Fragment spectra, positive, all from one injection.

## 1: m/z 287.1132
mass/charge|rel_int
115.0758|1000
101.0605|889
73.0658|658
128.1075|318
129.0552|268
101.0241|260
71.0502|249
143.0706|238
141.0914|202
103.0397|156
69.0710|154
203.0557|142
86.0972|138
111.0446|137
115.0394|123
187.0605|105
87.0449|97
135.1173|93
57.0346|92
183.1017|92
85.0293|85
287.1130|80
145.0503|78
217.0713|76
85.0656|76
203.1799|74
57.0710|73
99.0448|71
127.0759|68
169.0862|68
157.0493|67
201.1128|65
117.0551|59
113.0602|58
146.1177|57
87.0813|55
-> Ion formula probably C14H15N4O3+. This spectrum alone may not be enough to confirm it. RT = 6.0 min.
Structure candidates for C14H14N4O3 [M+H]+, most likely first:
10-(2-hydroxyethyl)-7,8-dimethylbenzo[g]pteridine-2,4-dione, Cc1cc2nc3c(=O)[nH]c(=O)nc-3n(CCO)c2cc1C: 29%
not listed: 71%
Peak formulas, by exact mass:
287.1130 = C14H15N4O3+ (precursor)
129.0552 = C6H9O3+
127.0759 = C7H11O2+
117.0551 = C5H9O3+
115.0758 = C6H11O2+
115.0394 = C5H7O3+
113.0602 = C6H9O2+
111.0446 = C6H7O2+
103.0397 = C4H7O3+
101.0605 = C5H9O2+
101.0241 = C4H5O3+
99.0448 = C5H7O2+
87.0449 = C4H7O2+
85.0656 = C5H9O+
85.0293 = C4H5O2+
73.0658 = C4H9O+
71.0502 = C4H7O+
69.0710 = C5H9+
57.0710 = C4H9+
57.0346 = C3H5O+

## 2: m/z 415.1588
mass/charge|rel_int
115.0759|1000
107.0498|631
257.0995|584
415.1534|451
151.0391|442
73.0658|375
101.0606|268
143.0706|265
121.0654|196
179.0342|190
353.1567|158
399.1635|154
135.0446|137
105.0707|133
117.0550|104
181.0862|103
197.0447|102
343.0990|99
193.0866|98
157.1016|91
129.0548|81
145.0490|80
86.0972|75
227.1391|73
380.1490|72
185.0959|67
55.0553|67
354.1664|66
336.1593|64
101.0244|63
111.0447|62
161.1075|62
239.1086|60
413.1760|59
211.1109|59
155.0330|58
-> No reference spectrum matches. No confident formula. Small ions: 161.1075 C10H13N2+, 157.1016 C12H13+, 117.0550 C5H9O3+, 105.0707 C8H9+, 101.0606 C5H9O2+, 101.0244 C4H5O3+, 86.0972 C5H12N+, 73.0658 C4H9O+, 55.0553 C4H7+. RT = 6.0 min

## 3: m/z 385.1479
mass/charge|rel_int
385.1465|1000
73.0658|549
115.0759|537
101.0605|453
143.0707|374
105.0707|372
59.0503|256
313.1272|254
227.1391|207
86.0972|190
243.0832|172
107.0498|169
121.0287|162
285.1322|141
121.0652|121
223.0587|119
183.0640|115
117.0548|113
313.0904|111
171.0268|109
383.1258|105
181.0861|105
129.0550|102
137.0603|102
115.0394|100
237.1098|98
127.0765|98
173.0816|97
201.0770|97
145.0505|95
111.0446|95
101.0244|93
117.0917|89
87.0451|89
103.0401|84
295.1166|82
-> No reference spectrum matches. No confident formula. Small ions: 127.0765 C7H11O2+, 117.0917 C6H13O2+, 117.0548 C5H9O3+, 115.0394 C5H7O3+, 105.0707 C8H9+, 103.0401 C4H7O3+, 101.0605 C5H9O2+, 101.0244 C4H5O3+, 87.0451 C4H7O2+, 86.0972 C5H12N+, 73.0658 C4H9O+, 59.0503 C3H7O+. RT = 6.0 min

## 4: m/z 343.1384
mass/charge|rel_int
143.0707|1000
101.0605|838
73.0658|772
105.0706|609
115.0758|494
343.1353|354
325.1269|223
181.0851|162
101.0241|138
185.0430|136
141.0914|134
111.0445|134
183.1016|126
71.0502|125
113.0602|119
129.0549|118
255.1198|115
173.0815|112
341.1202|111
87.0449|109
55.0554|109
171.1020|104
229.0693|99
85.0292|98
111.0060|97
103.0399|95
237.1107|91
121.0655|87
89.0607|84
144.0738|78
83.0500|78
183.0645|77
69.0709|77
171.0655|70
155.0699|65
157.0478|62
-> Ion formula probably C16H23O8+. A better scan would help confirm this. RT = 6.0 min.
Peak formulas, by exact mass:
183.1016 = C10H15O3+
173.0815 = C8H13O4+
171.1020 = C9H15O3+
171.0655 = C8H11O4+
155.0699 = C8H11O3+
141.0914 = C8H13O2+
129.0549 = C6H9O3+
121.0655 = C8H9O+
115.0758 = C6H11O2+
113.0602 = C6H9O2+
111.0445 = C6H7O2+
105.0706 = C8H9+
103.0399 = C4H7O3+
101.0605 = C5H9O2+
101.0241 = C4H5O3+
89.0607 = C4H9O2+
87.0449 = C4H7O2+
85.0292 = C4H5O2+
83.0500 = C5H7O+
73.0658 = C4H9O+
71.0502 = C4H7O+
69.0709 = C5H9+
55.0554 = C4H7+

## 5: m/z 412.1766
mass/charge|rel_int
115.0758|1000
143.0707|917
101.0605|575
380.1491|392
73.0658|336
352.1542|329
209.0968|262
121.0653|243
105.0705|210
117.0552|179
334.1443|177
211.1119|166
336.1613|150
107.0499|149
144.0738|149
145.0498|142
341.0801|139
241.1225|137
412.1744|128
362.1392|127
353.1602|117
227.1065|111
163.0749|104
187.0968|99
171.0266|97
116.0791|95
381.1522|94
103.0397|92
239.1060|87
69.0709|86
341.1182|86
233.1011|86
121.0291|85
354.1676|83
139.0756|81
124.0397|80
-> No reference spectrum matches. Tentative formulas, best first: C23H26NO6+ (score 0.45, explains 89%). Precursor loses C8H13NO5 to 209.0968. Small ions: 117.0552 C5H9O3+, 107.0499 C7H7O+, 105.0705 C8H9+, 103.0397 C4H7O3+, 101.0605 C5H9O2+, 73.0658 C4H9O+, 69.0709 C5H9+. RT = 6.1 min

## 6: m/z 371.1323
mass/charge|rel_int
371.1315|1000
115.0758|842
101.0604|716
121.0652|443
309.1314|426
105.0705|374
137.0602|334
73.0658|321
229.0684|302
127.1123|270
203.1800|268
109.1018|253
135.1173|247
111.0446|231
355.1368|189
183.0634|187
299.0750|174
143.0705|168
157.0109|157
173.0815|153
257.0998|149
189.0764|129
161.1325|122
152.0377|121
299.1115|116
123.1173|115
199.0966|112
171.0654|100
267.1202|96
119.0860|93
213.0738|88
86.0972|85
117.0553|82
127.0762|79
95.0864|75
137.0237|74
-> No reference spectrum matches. No confident formula. Small ions: 161.1325 C12H17+, 135.1173 C10H15+, 127.0762 C7H11O2+, 123.1173 C9H15+, 119.0860 C9H11+, 117.0553 C5H9O3+, 109.1018 C8H13+, 105.0705 C8H9+, 101.0604 C5H9O2+, 95.0864 C7H11+, 86.0972 C5H12N+, 73.0658 C4H9O+. RT = 6.1 min

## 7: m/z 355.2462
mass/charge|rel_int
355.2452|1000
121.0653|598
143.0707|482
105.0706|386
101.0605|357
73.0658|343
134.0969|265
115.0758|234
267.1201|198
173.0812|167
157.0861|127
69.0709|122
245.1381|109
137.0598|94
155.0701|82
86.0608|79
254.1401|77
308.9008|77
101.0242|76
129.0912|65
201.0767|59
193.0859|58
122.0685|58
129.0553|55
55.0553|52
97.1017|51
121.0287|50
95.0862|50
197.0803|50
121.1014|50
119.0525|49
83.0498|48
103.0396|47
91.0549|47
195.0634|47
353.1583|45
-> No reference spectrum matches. No confident formula. Small ions: 134.0969 C9H12N+, 121.1014 C9H13+, 105.0706 C8H9+, 103.0396 C4H7O3+, 101.0605 C5H9O2+, 101.0242 C4H5O3+, 97.1017 C7H13+, 95.0862 C7H11+, 91.0549 C7H7+, 86.0608 C4H8NO+, 83.0498 C5H7O+, 73.0658 C4H9O+, 69.0709 C5H9+, 55.0553 C4H7+. RT = 6.1 min

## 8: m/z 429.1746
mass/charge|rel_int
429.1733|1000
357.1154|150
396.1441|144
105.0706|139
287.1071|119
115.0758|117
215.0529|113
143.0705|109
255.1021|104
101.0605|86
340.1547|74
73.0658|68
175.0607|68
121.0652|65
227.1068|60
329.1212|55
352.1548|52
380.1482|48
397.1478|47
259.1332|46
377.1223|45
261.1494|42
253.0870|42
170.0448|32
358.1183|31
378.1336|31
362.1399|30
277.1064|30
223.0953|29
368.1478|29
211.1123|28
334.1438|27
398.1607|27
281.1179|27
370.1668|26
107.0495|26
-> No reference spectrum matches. No confident formula. Precursor loses C12H20O10 to 105.0706. Small ions: 105.0706 C8H9+, 101.0605 C5H9O2+, 73.0658 C4H9O+. RT = 6.1 min

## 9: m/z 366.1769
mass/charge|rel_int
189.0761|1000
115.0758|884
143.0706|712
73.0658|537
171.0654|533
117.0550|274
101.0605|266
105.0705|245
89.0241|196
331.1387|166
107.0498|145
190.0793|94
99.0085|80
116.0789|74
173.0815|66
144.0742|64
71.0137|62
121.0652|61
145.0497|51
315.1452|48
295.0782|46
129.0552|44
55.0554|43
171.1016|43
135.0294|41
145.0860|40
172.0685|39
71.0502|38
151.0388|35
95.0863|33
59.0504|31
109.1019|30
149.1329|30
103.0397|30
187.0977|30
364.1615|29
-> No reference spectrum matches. No confident formula. Small ions: 117.0550 C5H9O3+, 105.0705 C8H9+, 101.0605 C5H9O2+, 99.0085 C4H3O3+, 89.0241 C3H5O3+, 73.0658 C4H9O+, 71.0137 C3H3O2+. RT = 6.1 min

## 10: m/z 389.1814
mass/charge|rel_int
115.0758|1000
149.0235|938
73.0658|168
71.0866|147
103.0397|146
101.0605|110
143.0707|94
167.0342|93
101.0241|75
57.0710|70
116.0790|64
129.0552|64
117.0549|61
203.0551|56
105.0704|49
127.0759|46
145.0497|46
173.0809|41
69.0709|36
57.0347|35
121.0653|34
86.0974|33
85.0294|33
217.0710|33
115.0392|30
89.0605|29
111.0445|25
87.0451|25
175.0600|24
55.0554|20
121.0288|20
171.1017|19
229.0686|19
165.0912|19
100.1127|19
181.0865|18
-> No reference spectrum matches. Tentative formulas, best first: C18H29O9+ (score 0.54, explains 96%); C19H25N4O5+ (score 0.17, explains 96%). The first would be C18H28O9 as [M+H]+. Under C18H29O9+: peaks explained: 203.0551 C8H11O6+, 173.0809 C8H13O4+, 167.0342 C8H7O4+, 149.0235 C8H5O3+, 145.0497 C6H9O4+, 129.0552 C6H9O3+, 127.0759 C7H11O2+, 117.0549 C5H9O3+, 115.0758 C6H11O2+, 105.0704 C8H9+, 103.0397 C4H7O3+, 101.0605 C5H9O2+, 101.0241 C4H5O3+, 73.0658 C4H9O+, 71.0866 C5H11+, 57.0710 C4H9+. RT = 6.1 min

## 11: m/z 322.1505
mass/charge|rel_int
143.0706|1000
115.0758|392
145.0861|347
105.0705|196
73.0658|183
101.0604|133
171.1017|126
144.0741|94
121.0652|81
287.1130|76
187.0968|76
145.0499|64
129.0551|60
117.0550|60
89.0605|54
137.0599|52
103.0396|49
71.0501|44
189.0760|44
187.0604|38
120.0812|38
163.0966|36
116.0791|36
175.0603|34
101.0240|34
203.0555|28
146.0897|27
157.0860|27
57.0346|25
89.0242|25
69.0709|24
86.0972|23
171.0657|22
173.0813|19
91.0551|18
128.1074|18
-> Ion formula probably C13H24NO8+. RT = 6.1 min.
Peak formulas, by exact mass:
287.1130 = C13H19O7+ loss of H2O + NH3
189.0760 = C8H13O5+
187.0968 = C9H15O4+
171.1017 = C9H15O3+
145.0861 = C7H13O3+
145.0499 = C6H9O4+
137.0599 = C8H9O2+
129.0551 = C6H9O3+
121.0652 = C8H9O+
117.0550 = C5H9O3+
115.0758 = C6H11O2+
105.0705 = C8H9+
103.0396 = C4H7O3+
101.0604 = C5H9O2+
89.0605 = C4H9O2+
73.0658 = C4H9O+
71.0501 = C4H7O+

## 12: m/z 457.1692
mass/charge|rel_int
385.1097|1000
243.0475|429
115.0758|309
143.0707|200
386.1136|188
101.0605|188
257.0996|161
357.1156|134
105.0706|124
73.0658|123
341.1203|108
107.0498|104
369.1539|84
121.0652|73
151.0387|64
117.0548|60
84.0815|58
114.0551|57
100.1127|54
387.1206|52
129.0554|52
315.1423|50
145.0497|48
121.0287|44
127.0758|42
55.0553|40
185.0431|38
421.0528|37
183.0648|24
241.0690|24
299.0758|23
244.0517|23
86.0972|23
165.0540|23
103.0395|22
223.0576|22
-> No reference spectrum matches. No confident formula. Small ions: 129.0554 C6H9O3+, 117.0548 C5H9O3+, 114.0551 C5H8NO2+, 105.0706 C8H9+, 101.0605 C5H9O2+, 100.1127 C6H14N+, 84.0815 C5H10N+, 73.0658 C4H9O+. RT = 6.1 min

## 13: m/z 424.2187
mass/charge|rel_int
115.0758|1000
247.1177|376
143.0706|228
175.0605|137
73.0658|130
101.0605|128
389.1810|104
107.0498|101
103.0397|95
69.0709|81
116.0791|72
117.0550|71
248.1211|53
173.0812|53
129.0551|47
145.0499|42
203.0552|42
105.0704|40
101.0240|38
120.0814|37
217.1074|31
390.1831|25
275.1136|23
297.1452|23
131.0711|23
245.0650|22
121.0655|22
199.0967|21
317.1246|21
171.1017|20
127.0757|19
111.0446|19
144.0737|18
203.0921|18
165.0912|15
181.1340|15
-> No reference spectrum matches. Tentative formulas, best first: C18H34NO10+ (score 0.35, explains 92%). Small ions: 117.0550 C5H9O3+, 103.0397 C4H7O3+, 101.0605 C5H9O2+, 73.0658 C4H9O+, 69.0709 C5H9+. RT = 6.1 min

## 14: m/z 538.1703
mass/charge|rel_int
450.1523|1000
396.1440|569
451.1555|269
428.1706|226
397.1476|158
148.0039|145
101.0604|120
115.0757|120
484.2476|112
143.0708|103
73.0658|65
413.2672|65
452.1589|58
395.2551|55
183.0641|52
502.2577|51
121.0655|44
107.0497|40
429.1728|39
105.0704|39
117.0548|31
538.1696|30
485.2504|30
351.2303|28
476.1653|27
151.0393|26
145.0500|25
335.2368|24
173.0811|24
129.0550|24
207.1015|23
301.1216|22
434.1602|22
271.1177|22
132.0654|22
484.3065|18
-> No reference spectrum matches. No confident formula. Small ions: 101.0604 C5H9O2+, 73.0658 C4H9O+. RT = 6.1 min

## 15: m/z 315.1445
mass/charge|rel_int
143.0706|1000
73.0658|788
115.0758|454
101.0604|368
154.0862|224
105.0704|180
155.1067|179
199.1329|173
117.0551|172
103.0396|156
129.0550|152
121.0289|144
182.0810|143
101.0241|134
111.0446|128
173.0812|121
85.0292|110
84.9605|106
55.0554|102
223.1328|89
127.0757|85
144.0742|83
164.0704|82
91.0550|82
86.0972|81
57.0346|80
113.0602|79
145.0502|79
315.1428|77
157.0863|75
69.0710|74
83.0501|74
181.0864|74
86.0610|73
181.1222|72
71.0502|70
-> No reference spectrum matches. Tentative formulas, best first: C15H23O7+ (score 0.55, explains 87%); C16H19N4O3+ (score 0.45, explains 96%). The first would be C15H22O7 as [M+H]+. Under C15H23O7+: peaks explained: 223.1328 C13H19O3+, 199.1329 C11H19O3+, 181.1222 C11H17O2+, 181.0864 C10H13O3+, 173.0812 C8H13O4+, 157.0863 C8H13O3+, 155.1067 C9H15O2+, 145.0502 C6H9O4+, 129.0550 C6H9O3+, 127.0757 C7H11O2+, 121.0289 C7H5O2+, 117.0551 C5H9O3+, 115.0758 C6H11O2+, 113.0602 C6H9O2+, 111.0446 C6H7O2+, 105.0704 C8H9+, 103.0396 C4H7O3+, 101.0604 C5H9O2+, 101.0241 C4H5O3+, 91.0550 C7H7+, 85.0292 C4H5O2+, 83.0501 C5H7O+, 73.0658 C4H9O+, 71.0502 C4H7O+, 69.0710 C5H9+, 57.0346 C3H5O+, 55.0554 C4H7+. RT = 6.1 min

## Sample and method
Species: Fusarium fujikuroi
MS platform: Q Exactive
Study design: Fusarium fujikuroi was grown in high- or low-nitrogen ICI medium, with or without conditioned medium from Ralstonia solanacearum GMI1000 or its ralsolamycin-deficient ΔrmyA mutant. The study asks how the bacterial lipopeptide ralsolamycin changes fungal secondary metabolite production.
Medium: high-nitrogen ICI medium (60 mM NH4NO3)
Treatment: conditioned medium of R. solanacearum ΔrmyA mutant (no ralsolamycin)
Material: culture extract
Data set: Fusarium
